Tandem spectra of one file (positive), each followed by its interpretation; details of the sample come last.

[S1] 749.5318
strong (>30%): 579.5259
medium (5-30%): 95.0861 [C7H11+] 57.0708 [C4H9+] 578.5229 577.5190 [C37H69O4+ loss of C3H9O6P] 81.0706 [C6H9+] 83.0863 [C6H11+] 184.0738 71.0864 [C5H11+] 69.0708 [C5H9+] 85.1018 [C6H13+] 109.1016 [C8H13+] 97.1016 [C7H13+] 67.0551 [C5H7+] 55.0552 [C4H7+]
weak (<5%): 96.0895 123.1172 [C9H15+] 84.0898
Annotation: Composition C40H78O10P+; not identified further. This scan alone may not settle the call. Estimated probability 0.97. Elutes at 1031 s.

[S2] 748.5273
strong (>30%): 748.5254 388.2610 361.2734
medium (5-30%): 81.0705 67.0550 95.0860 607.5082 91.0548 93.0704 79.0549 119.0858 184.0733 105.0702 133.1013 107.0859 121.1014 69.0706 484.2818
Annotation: Small ions: 133.1013 C10H13+, 121.1014 C9H13+, 119.0858 C9H11+, 107.0859 C8H11+, 105.0702 C8H9+, 95.0860 C7H11+, 93.0704 C7H9+, 91.0548 C7H7+, 81.0705 C6H9+, 79.0549 C6H7+, 69.0706 C5H9+, 67.0550 C5H7+. Commonly read as 91.0548 (benzyl or tropylium), though other structures fit. Formula: undetermined. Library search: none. Elutes at 1053 s.

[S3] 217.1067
strong (>30%): 217.1073 [C10H17O5+ (precursor)] 173.0811 [C8H13O4+ loss of C2H4O] 155.0704 [C8H11O3+ loss of C2H6O2] 111.0445 [C6H7O2+ loss of C4H10O3]
medium (5-30%): 71.0879 129.0547 [C6H9O3+ loss of C4H8O2] 89.0602 [C4H9O2+ loss of C6H8O3] 71.0925 199.0963 101.0601 [C5H9O2+ loss of C5H8O3]
weak (<5%): 83.0498 [C5H7O+ loss of C5H10O4] 55.0555 214.1152
Annotation: [M+H]+ of C10H16O5; best candidate, uncertain: Lactone G (AA-DEG), O=C1CCCCC(=O)OCCOCCO1. This scan alone may not settle the call. Estimated probability 0.57. Elutes at 1026 s.
Ranked candidates for C10H16O5 [M+H]+: Lactone G (AA-DEG), O=C1CCCCC(=O)OCCOCCO1: 0.57; something else: 0.43

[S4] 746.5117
strong (>30%): 313.2736 184.0734 551.5037 [C35H67O4+ loss of C8H6NO3P]
medium (5-30%): 569.5146 95.0861 [C7H11+] 57.0708 [C4H9+] 71.0863 [C5H11+] 85.1018 [C6H13+] 81.0707 [C6H9+] 285.2424 [C17H33O3+] 67.0551 [C5H7+] 341.3062 [C21H41O3+] 86.0971 [C5H12N+] 83.0862 [C6H11+] 109.1014 [C8H13+] 386.2764 607.5010 69.0707 [C5H9+]
Annotation: Ion formula probably C43H73NO7P+. Class: Glycerophospholipids. Estimated probability 0.58. Elutes at 1027 s.

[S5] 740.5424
strong (>30%): 553.5101
medium (5-30%): 57.0708 [C4H9+] 552.5079 71.0864 [C5H11+] 95.0861 [C7H11+] 551.5038 [C35H67O4+ loss of C3H12NO6P] 184.0734 81.0706 [C6H9+] 85.1019 [C6H13+] 83.0863 [C6H11+] 109.1016 [C8H13+] 67.0552 [C5H7+] 69.0707 [C5H9+] 601.5174
weak (<5%): 96.0897 97.1018 [C7H13+] 123.1170 [C9H15+] 72.0896
Annotation: Ion formula probably C38H79NO10P+. Estimated probability 0.75. Elutes at 1030 s.

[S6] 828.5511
strong (>30%): 828.5517 [C46H80NNaO8P+ (precursor)] 146.9818 [C2H5NaO4P+]
medium (5-30%): 86.0970 [C5H12N+] 551.5039 184.0732 95.0863 [C7H11+]
weak (<5%): 81.0707 [C6H9+] 71.0864 [C5H11+] 645.4898 67.0551 [C5H7+] 93.0709 [C7H9+] 91.0548 [C7H7+] 131.0861 [C10H11+] 71.0737 109.1017 79.0551 85.1018 119.0862
Annotation: Likely formula C46H80NO8P ([M+Na]+, ion C46H80NNaO8P+). Estimated probability 0.81. Elutes at 1035 s.

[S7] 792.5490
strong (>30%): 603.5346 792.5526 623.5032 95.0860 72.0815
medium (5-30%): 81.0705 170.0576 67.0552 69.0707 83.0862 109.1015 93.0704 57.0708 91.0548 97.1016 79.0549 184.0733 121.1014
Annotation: Small ions: 121.1014 C9H13+, 109.1015 C8H13+, 97.1016 C7H13+, 95.0860 C7H11+, 93.0704 C7H9+, 91.0548 C7H7+, 83.0862 C6H11+, 81.0705 C6H9+, 79.0549 C6H7+, 72.0815 C4H10N+, 69.0707 C5H9+, 67.0552 C5H7+, 57.0708 C4H9+. Commonly read as 91.0548 (benzyl or tropylium), though other structures fit. Formula: undetermined. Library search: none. Elutes at 1039 s.

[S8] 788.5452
strong (>30%): 184.0734
medium (5-30%): 649.5184 [C36H74O7P+ loss of C6H5NO3] 86.0970 [C5H12N+] 605.5415 [C38H71NO4+•] 95.0861 [C7H11+] 81.0705 [C6H9+] 67.0551 [C5H7+] 93.0704 [C7H9+] 91.0548 [C7H7+] 79.0549 [C6H7+] 125.0001 [C2H6O4P+] 69.0707 [C5H9+] 121.1014 [C9H13+] 83.0861 [C6H11+] 107.0858 [C8H11+] 109.1015 [C8H13+] 119.0857 [C9H11+]
weak (<5%): 97.1017 [C7H13+]
Annotation: Likely the lipid PS 36:2 (C42H78NO10P, [M+H]+). Estimated probability 0.82. Elutes at 1037 s.

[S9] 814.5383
strong (>30%): 627.5351 [C41H71O4+ loss of C6H6NO4P]
medium (5-30%): 675.5274 95.0861 [C7H11+] 81.0706 [C6H9+] 341.3052 [C21H41O3+] 91.0548 [C7H7+] 67.0557 93.0704 [C7H9+] 79.0549 [C6H7+] 57.0713 184.0736 71.0870 119.0858 [C9H11+] 105.0704 [C8H9+] 85.1027 109.1016 [C8H13+] 107.0860 [C8H11+] 121.1017 [C9H13+]
Annotation: Ion formula probably C47H77NO8P+. Estimated probability 0.75. Elutes at 1042 s.

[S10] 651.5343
strong (>30%): 651.5348 [C43H71O4+ (precursor)]
medium (5-30%): 57.0708 [C4H9+] 91.0547 [C7H7+] 95.0860 [C7H11+] 67.0550 [C5H7+] 81.0705 [C6H9+] 71.0863 [C5H11+] 79.0549 [C6H7+] 93.0704 [C7H9+] 105.0702 [C8H9+] 85.1018 [C6H13+] 131.0856 [C10H11+] 117.0701 [C9H9+] 109.1015 [C8H13+] 119.0857 [C9H11+]
weak (<5%): 69.0706 [C5H9+] 83.0861 [C6H11+] 97.1016 [C7H13+]
Annotation: Ion formula probably C43H71O4+. Elutes at 1023 s.

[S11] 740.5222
strong (>30%): 262.2530 [C18H32N+] 724.5728 264.2686 [C18H34N+] 601.5101 [C38H67NO4+•] 562.5193 [C36H68NO3+ loss of C5H7O5P]
medium (5-30%): 250.2530 [C17H32N+] 95.0861 [C7H11+] 81.0706 [C6H9+] 57.0708 [C4H9+] 67.0550 [C5H7+] 252.2687 [C17H34N+] 280.2638 [C18H34NO+] 71.0863 [C5H11+] 109.1016 [C8H13+] 83.0862 [C6H11+] 544.5095 [C36H66NO2+ loss of C5H9O6P] 184.0733 93.0704 [C7H9+]
Annotation: Ion formula probably C41H75NO8P+. Estimated probability 0.81. Elutes at 1056 s.

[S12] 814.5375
strong (>30%): 814.5377 [C47H77NO8P+ (precursor)] 673.5192 91.0548 [C7H7+] 93.0704 [C7H9+]
medium (5-30%): 79.0549 [C6H7+] 67.0550 [C5H7+] 81.0705 [C6H9+] 105.0703 [C8H9+] 119.0858 [C9H11+] 95.0860 [C7H11+] 107.0859 [C8H11+] 133.1012 [C10H13+] 131.0857 [C10H11+] 121.1014 [C9H13+] 117.0700 [C9H9+] 145.1013 [C11H13+] 184.0734 109.1014 [C8H13+]
Annotation: Composition C47H77NO8P+; not identified further. Estimated probability 0.98. Elutes at 1040 s.

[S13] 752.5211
strong (>30%): 613.5104 [C39H67NO4+•] 146.9819 95.0861 [C7H11+]
medium (5-30%): 81.0705 [C6H9+] 184.0736 86.0971 [C5H12N+] 67.0551 [C5H7+] 69.0707 [C5H9+] 93.0706 [C7H9+] 612.5059 83.0863 [C6H11+] 109.1017 [C8H13+] 97.1017 [C7H13+] 91.0551 [C7H7+] 625.5188 105.0705 [C8H9+] 121.1019 [C9H13+] 135.1175 [C10H15+]
Annotation: Composition C42H75NO8P+; not identified further. This scan alone may not settle the call. Estimated probability 0.93. Elutes at 1042 s.

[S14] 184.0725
strong (>30%): 184.0734 86.0970 [C5H12N+ loss of H3PO4]
medium (5-30%): 125.0000 [C2H6O4P+ loss of C3H9N] 60.0816 [C3H10N+ loss of C2H5O4P]
weak (<5%): 71.1001
Annotation: Composition C5H15NO4P+; not identified further. Estimated probability 1.00. Elutes at 1050 s.
Ranked candidates for C5H14NO4P [M]+: Phosphocholine, C[N+](C)(C)CCOP(=O)([O-])O: 0.48; something else: 0.52

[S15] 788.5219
strong (>30%): 264.2687 [C18H34N+] 710.5933
medium (5-30%): 184.0735 252.2687 [C17H34N+] 282.2791
weak (<5%): 649.5134 86.0970 95.0861 81.0705 67.0551 284.2954 93.0704
Annotation: Tentatively Phosphatidylserine 18, CCCC=CCC=CCC=CCC=CCC=CCCC(=O)OC(COC(=O)CCC=CCCCCCCCCCCCCC)COP(=O)(O)OCC(N)C(C)=O or a related isomer (C45H76NO9P, [M+H-H2O]+). Estimated probability 0.55. Elutes at 1025 s.

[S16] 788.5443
strong (>30%): 184.0733 649.5186 [C36H74O7P+ loss of C6H5NO3]
medium (5-30%): 605.5409 [C38H71NO4+•] 81.0705 [C6H9+] 93.0704 [C7H9+] 95.0860 [C7H11+] 67.0550 [C5H7+] 79.0549 [C6H7+] 91.0547 [C7H7+] 86.0970 [C5H12N+] 69.0706 [C5H9+] 107.0858 [C8H11+] 121.1013 [C9H13+] 119.0857 [C9H11+] 105.0703 [C8H9+] 109.1015 [C8H13+] 83.0862 [C6H11+] 124.9999 [C2H6O4P+]
Annotation: Likely formula C42H78NO10P ([M+H]+, ion C42H79NO10P+). Estimated probability 0.77. Elutes at 1038 s.

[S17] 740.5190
strong (>30%): 184.0733 601.5104 264.2691 [C18H34N+] 95.0861 [C7H11+]
medium (5-30%): 81.0706 [C6H9+] 93.0706 [C7H9+] 67.0550 [C5H7+] 724.5630 339.2896 603.5359 [C37H72NaO4+ loss of C2H4NO4P] 69.0706 [C5H9+] 109.1018 [C8H13+] 107.0862 [C8H11+] 600.5076 83.0862 [C6H11+] 562.5259 553.5099 262.2523 [C16H33NNa+]
Annotation: Ion formula probably C39H76NNaO8P+. This ion alone may not settle the call. Estimated probability 0.82. Elutes at 1044 s.

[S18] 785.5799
strong (>30%): 184.0734 785.5796 [C43H82N2O8P+ (precursor)] 185.0769
medium (5-30%): 186.0777 86.0970 [C5H12N+] 125.0000 [C2H6O4P+]
weak (<5%): 60.0816 [C3H10N+] 87.1002 187.0813
Annotation: Tentatively the lipid PE 38:4 (C43H78NO8P, [M+NH4]+). This ion alone may not settle the call. Estimated probability 0.54. Elutes at 1039 s.

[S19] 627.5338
strong (>30%): 627.5347 [C41H71O4+ (precursor)]
medium (5-30%): 57.0708 [C4H9+] 95.0860 [C7H11+] 71.0863 [C5H11+] 81.0705 [C6H9+] 91.0548 [C7H7+] 67.0550 [C5H7+] 85.1018 [C6H13+] 341.3049 119.0858 [C9H11+] 105.0703 [C8H9+] 93.0704 [C7H9+] 79.0549 [C6H7+] 109.1015 [C8H13+] 69.0707 [C5H9+]
weak (<5%): 133.1012 [C10H13+] 83.0861 [C6H11+] 97.1017 [C7H13+]
Annotation: Ion formula probably C41H71O4+. Estimated probability 0.51. Elutes at 1055 s.

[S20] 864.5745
strong (>30%): 651.5347 116.0709 [C5H10NO2+]
medium (5-30%): 88.0399 [C3H6NO2+] 95.0860 [C7H11+] 91.0548 [C7H7+] 81.0705 [C6H9+] 67.0551 [C5H7+] 71.0863 [C5H11+] 79.0549 [C6H7+] 93.0704 [C7H9+] 85.1018 [C6H13+] 131.0857 [C10H11+]
weak (<5%): 105.0704 [C8H9+] 679.5659 109.1015 [C8H13+] 119.0858 [C9H11+] 117.0701 864.5692 [C48H83NO10P+ (precursor)]
Annotation: Likely formula C48H82NO10P ([M+H]+, ion C48H83NO10P+). Estimated probability 0.82. Elutes at 1054 s.

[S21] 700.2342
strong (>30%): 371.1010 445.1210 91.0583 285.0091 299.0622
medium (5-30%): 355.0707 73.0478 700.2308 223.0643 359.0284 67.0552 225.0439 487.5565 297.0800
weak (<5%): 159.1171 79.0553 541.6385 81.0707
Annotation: Reads as siloxane background ion. Estimated probability 0.95. Elutes at 1045 s.

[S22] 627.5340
strong (>30%): 627.5347 [C41H71O4+ (precursor)]
medium (5-30%): 57.0708 [C4H9+] 95.0861 [C7H11+] 71.0863 [C5H11+] 81.0705 [C6H9+] 91.0547 [C7H7+] 67.0550 [C5H7+] 341.3053 [C21H41O3+] 119.0858 [C9H11+] 105.0702 [C8H9+] 109.1014 [C8H13+] 85.1017 [C6H13+] 93.0704 [C7H9+] 79.0550 [C6H7+] 69.0707 [C5H9+]
weak (<5%): 97.1018 [C7H13+] 83.0863 [C6H11+] 55.0552 [C4H7+]
Annotation: Ion formula probably C41H71O4+. Estimated probability 0.51. Elutes at 1043 s.

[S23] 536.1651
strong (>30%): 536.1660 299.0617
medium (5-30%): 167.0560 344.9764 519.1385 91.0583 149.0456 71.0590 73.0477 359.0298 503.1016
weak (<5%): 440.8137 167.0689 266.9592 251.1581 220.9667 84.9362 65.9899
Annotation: Reads as siloxane background ion. Estimated probability 0.95. Elutes at 1056 s.

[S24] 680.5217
strong (>30%): 551.5033 [C35H67O4+ loss of CH8NO4P]
medium (5-30%): 57.0708 [C4H9+] 71.0864 [C5H11+] 95.0860 [C7H11+] 85.1018 [C6H13+] 109.1019 [C8H13+] 83.0861 [C6H11+] 81.0706 [C6H9+] 169.0257
weak (<5%): 97.1018 [C7H13+] 123.1175 [C9H15+] 239.2380 67.0552
Annotation: Tentatively CCCCCCCCCCCCCCCC(=O)OCC(COP(=O)(O)OC)OC(=O)CCCCCCCCCCCCCCC or a related isomer (C36H71O8P, [M+NH4]+). Estimated probability 0.63. Elutes at 1053 s.
Ranked candidates for C36H71O8P [M+NH4]+: CCCCCCCCCCCCCCCC(=O)OCC(COP(=O)(O)OC)OC(=O)CCCCCCCCCCCCCCC: 0.63; something else: 0.37

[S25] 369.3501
strong (>30%): 369.3517 [C27H45+ (precursor)]
medium (5-30%): 161.1328 [C12H17+] 109.1018 [C8H13+] 135.1170 [C10H15+] 95.0866 [C7H11+] 81.0706 [C6H9+] 147.1180 [C11H15+] 189.1621 175.1490 [C13H19+ loss of C14H26]
weak (<5%): 203.8566 100.0900
Annotation: Tentatively 5-beta-cholestan-3-beta,6-beta-diol, CC(C)CCCC(C)C1CCC2C3CC(O)C4CC(O)CCC4(C)C3CCC12C or a related isomer (C27H48O2, [M+H-2H2O]+). Estimated probability 0.63. Elutes at 1037 s.
Ranked candidates: Cholestan-3-One, CC(C)CCCC(C)C1CCC2C3CCC4CC(=O)CCC4(C)C3CCC12C as [M+H-H2O]+: 0.14; 5-beta-cholestan-3-beta,6-beta-diol, CC(C)CCCC(C)C1CCC2C3CC(O)C4CC(O)CCC4(C)C3CCC12C as [M+H-2H2O]+: 0.05; CC(C)CCCC(C)C1CCC2C3CCC4CC(O)CC(O)C4(C)C3CCC12C as [M+H-2H2O]+: 0.05; 5alpha-Hydroxycholesterol, CC(C)CCCC(C)C1CCC2C3CCC4(O)CC(O)CCC4(C)C3CCC12C as [M+H-2H2O]+: 0.03; 5beta-cholestane-3alpha,7alpha-diol, CC(C)CCCC(C)C1CCC2C3C(O)CC4CC(O)CCC4(C)C3CCC12C as [M+H-2H2O]+: 0.03; something else: 0.70

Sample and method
Organism: Mus musculus
Instrument: Q Exactive
Preparation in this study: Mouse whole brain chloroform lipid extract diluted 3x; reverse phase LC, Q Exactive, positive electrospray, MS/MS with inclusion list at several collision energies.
This injection: material: whole brain; genotype: wild type; method: reverse phase LC, Q Exactive, positive mode; extract: chloroform lipid extract, 3x diluted
Title: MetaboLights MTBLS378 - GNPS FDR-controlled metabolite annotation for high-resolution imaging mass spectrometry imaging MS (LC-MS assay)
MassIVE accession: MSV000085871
